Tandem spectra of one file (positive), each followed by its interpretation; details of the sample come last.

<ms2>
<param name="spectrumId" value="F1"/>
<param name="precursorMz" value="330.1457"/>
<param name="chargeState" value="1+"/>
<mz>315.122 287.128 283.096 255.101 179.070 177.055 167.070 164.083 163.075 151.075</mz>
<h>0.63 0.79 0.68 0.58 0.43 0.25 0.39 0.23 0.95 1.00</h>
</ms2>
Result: Formula: undetermined. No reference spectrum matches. RT = 11.1 min

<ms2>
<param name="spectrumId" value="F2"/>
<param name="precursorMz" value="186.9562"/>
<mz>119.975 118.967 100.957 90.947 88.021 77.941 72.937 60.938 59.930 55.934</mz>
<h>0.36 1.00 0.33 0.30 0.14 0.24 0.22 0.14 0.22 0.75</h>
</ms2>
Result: Likely inorganic or metal-containing ion. RT = 11.1 min

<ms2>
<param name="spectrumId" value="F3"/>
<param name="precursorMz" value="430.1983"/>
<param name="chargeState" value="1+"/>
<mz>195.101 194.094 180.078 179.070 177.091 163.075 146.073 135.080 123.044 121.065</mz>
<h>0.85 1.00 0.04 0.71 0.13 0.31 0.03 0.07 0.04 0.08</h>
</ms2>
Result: Small ions: 135.080 C9H11O+, 121.065 C8H9O+. Candidate ion formulas, none certain: C20H33NO7P+ 0.44. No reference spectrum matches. RT = 11.0 min

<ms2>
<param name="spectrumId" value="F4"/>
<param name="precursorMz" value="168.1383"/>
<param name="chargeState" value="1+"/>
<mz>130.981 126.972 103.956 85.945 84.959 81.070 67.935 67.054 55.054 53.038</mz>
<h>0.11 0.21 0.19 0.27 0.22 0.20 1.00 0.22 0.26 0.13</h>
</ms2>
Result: Ion formula C10H18NO+; adduct and structure open. May be an in-source fragment. Much of the strong signal is not assigned to this ion. RT = 11.2 min

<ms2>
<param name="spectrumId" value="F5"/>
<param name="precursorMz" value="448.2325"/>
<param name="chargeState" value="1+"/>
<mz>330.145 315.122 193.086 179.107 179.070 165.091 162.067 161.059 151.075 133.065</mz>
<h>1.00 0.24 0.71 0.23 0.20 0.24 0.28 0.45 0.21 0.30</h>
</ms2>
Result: Likely C=CCc1cc(OC)c(OC(C)C(OC(C)=O)c2ccc(OC)c(OC)c2)c(OC)c1 or a close isomer (C24H30O7, [M+NH4]+). RT = 11.1 min

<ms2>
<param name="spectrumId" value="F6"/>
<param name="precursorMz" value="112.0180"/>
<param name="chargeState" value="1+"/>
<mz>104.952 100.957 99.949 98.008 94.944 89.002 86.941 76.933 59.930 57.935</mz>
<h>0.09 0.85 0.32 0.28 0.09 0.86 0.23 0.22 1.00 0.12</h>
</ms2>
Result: Likely inorganic or metal-containing ion. RT = 11.1 min

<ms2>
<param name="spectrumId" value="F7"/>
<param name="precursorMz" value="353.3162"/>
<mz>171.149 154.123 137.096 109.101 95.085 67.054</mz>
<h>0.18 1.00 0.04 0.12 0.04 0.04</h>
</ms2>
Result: Ion C21H41N2O2+, likely [M+H]+ of C21H40N2O2; structure open. RT = 11.1 min

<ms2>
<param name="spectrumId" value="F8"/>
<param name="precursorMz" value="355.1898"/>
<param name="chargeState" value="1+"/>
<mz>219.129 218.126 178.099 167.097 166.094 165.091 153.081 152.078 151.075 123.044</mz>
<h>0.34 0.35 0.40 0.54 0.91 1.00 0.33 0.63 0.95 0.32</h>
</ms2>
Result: Ion C22H27O4+, likely [M+H]+ of C22H26O4; structure open. RT = 11.1 min

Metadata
Organism or sample type: Piper
Instrument: Orbitrap ID-X
Preparation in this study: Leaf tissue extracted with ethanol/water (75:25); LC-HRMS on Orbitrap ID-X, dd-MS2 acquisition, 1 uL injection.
Material: leaf
Extract: ethanol/water 75:25
Method: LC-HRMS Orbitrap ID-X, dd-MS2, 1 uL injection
Project: Piper Plants LC-HRMS Screening
